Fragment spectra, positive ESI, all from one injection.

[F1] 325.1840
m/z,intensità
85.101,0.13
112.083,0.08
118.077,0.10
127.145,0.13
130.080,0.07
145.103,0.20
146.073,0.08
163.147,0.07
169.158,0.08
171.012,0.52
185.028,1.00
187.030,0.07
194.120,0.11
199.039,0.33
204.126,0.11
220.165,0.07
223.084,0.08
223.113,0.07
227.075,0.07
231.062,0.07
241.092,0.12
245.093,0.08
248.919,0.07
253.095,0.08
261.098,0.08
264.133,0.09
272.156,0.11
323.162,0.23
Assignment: Ion formula probably C18H29O3S+. A better scan would help confirm this. It comes off at 265 s.

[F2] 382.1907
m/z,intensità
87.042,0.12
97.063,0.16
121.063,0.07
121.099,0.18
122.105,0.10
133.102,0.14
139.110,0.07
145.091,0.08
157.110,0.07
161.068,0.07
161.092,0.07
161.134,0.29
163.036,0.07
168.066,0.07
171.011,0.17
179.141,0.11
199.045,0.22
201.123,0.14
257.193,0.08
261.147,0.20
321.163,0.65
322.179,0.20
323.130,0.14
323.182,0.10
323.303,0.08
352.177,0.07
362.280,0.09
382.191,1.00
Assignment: Ion formula probably C18H30NaO7+. The selected precursor is its M+1 isotope peak. It comes off at 282 s.

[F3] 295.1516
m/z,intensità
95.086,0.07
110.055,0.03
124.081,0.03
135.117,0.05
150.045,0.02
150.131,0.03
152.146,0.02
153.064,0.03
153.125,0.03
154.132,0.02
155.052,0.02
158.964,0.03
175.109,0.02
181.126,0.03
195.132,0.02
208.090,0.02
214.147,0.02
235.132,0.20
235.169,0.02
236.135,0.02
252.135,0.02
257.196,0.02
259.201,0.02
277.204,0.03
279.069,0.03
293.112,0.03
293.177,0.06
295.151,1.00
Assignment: Ion formula probably C14H24NaO5+. It comes off at 264 s.

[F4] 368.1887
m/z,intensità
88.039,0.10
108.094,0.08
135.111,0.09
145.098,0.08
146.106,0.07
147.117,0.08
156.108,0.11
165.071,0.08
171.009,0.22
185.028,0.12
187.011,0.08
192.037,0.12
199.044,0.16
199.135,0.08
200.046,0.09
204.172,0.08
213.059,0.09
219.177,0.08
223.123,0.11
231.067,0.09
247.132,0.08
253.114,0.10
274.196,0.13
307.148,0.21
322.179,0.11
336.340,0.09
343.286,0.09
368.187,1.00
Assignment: Ion formula C19H30NO4S+; adduct and structure open. A better scan would help confirm this. It comes off at 270 s.

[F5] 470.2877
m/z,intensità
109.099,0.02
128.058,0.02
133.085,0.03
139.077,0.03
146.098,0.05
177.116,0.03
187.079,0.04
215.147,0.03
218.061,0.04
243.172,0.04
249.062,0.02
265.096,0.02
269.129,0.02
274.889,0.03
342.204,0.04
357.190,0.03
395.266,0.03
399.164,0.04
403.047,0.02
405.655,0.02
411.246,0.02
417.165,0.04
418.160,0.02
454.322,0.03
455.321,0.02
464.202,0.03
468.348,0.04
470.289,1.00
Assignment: Ion formula probably C26H41NNaO5+. Another ion of the same compound would help confirm this. It comes off at 262 s.

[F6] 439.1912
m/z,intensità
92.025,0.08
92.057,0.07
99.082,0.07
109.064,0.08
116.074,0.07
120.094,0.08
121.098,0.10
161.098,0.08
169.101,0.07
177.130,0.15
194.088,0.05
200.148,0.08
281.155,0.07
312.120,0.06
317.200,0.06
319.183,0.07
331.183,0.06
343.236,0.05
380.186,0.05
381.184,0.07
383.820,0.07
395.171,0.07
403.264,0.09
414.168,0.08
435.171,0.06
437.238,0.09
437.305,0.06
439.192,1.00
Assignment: Ion formula probably C20H32NaO9+. A better scan would help confirm this. It comes off at 279 s.

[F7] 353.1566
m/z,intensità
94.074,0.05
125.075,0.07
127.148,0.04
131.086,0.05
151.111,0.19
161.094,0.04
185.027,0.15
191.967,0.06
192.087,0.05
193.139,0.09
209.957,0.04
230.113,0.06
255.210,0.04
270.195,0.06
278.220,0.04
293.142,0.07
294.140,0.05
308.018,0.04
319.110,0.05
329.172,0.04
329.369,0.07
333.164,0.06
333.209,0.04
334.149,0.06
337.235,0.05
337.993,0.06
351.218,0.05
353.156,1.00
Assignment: Ion formula probably C16H26NaO7+. It comes off at 257 s.

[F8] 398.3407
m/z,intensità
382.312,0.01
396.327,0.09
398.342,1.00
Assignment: Ion formula C27H44NO+; adduct and structure open. A better scan would help confirm this. It comes off at 274 s.

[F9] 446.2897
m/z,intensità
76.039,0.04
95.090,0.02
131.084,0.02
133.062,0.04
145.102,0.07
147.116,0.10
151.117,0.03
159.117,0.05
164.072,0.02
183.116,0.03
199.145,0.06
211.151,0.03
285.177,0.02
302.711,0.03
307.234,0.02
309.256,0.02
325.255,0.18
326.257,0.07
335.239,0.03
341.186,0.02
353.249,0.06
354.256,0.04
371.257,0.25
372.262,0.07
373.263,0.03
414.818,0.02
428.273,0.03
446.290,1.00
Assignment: Ion formula C26H40NO5+; adduct and structure open. It comes off at 277 s.

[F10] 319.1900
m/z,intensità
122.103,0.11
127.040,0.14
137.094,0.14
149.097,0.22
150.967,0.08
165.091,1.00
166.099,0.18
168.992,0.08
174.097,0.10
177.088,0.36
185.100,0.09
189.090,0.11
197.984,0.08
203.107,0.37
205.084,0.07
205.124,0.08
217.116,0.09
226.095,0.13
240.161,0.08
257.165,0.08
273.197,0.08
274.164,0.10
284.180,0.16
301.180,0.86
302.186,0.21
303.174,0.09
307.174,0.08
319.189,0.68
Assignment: C19H27O4+; most likely C19H26O4 as [M+H]+. No structure assigned. It comes off at 281 s.

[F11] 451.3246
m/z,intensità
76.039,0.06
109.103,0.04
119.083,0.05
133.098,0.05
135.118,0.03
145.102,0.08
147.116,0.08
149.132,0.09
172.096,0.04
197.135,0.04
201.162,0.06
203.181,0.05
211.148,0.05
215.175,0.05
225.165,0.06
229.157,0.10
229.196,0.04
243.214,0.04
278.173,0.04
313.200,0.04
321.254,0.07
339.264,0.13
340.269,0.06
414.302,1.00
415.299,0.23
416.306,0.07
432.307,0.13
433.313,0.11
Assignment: Ion formula C26H44NO5+; adduct and structure open. The selected precursor is its M+1 isotope peak. It comes off at 274 s.

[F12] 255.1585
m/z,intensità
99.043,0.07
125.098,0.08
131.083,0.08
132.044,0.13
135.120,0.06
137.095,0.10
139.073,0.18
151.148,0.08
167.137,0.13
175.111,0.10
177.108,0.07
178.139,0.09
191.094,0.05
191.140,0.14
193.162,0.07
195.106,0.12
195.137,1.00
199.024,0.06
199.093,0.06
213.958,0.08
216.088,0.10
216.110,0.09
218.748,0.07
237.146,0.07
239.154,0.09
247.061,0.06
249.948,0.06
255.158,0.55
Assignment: Ion formula probably C14H23O4+. Estimated probability 0.60. It comes off at 273 s.
Fragment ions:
151.148 C11H19+
175.111 C12H15O+ loss of C2H8O3
195.137 C12H19O2+ loss of C2H4O2
255.158 precursor

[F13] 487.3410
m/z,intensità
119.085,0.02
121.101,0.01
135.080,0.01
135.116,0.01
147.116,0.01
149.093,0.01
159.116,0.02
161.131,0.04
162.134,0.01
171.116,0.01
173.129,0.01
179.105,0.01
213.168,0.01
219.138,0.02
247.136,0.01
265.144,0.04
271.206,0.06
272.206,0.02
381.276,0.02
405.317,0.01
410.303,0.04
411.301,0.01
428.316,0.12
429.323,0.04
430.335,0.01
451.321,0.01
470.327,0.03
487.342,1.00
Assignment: Ion formula C30H47O5+; adduct and structure open. A better scan would help confirm this. It comes off at 280 s.

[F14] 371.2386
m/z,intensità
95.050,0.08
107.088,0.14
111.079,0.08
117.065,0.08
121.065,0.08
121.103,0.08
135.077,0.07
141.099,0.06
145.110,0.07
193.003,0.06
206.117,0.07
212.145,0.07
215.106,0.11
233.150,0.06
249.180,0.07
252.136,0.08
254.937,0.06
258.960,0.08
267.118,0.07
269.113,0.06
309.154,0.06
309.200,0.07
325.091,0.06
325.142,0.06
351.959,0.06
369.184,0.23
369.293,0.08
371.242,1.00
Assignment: Fragments with one fitting formula: 121.065 C8H9O+, 117.065 C4H9N2O2+. No formula scored well. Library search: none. It comes off at 279 s.

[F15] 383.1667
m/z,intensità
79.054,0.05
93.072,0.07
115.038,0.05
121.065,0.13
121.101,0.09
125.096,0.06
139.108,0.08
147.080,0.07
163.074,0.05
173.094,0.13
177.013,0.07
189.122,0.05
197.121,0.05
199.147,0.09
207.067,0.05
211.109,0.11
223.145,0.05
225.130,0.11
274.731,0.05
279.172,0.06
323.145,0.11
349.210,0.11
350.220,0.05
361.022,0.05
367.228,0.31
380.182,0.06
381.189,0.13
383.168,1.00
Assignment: Ion formula probably C17H28NaO8+. A better scan would help confirm this. It comes off at 280 s.

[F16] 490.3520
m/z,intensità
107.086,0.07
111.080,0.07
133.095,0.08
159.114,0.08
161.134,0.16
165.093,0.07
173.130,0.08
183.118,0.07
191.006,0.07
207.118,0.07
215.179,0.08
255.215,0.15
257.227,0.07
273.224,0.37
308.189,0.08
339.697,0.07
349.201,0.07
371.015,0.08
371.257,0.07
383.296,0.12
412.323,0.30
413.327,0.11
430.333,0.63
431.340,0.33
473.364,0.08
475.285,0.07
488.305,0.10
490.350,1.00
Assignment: Ion formula probably C29H48NO5+. It comes off at 258 s.

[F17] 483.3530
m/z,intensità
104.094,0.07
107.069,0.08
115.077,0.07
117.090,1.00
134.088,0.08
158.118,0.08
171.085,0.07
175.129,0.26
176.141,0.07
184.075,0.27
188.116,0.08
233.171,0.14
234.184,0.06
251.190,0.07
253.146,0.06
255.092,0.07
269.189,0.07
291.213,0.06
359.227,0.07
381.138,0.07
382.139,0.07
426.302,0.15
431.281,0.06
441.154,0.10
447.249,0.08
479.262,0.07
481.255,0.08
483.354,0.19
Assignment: [M+H]+ of C24H50O9, probably PPG (8), CC(O)COC(C)COC(C)COC(C)COC(C)COC(C)COC(C)COC(C)CO. Class: Organooxygen compounds. Estimated probability 0.79. It comes off at 267 s.
Possible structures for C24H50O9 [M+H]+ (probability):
PPG (8), CC(O)COC(C)COC(C)COC(C)COC(C)COC(C)COC(C)COC(C)CO (79%)
none of these (21%)
Fragment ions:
117.090 C6H13O2+
483.354 precursor

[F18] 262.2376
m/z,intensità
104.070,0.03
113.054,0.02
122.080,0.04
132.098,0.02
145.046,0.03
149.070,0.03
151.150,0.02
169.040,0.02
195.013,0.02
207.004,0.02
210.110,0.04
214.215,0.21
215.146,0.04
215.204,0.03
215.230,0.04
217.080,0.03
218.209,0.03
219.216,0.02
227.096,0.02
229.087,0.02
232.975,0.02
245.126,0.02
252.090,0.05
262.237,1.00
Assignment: Ion formula probably C14H32NO3+. It comes off at 270 s.

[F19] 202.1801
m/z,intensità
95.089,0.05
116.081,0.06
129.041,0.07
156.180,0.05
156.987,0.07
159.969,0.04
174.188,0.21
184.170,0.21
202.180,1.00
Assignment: Ion formula C11H24NO2+; adduct and structure open. A better scan would help confirm this. It comes off at 265 s.

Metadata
Species: Homo sapiens
MS platform: maXis impact HD
Preparation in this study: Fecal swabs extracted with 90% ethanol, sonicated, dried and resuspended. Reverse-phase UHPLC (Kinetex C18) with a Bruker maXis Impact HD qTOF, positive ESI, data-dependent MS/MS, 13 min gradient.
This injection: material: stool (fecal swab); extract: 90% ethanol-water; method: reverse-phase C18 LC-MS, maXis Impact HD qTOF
Dataset: American Gut Phase 1 - Metabolomics
Tags: human, stool, fecal, metabolome
Repository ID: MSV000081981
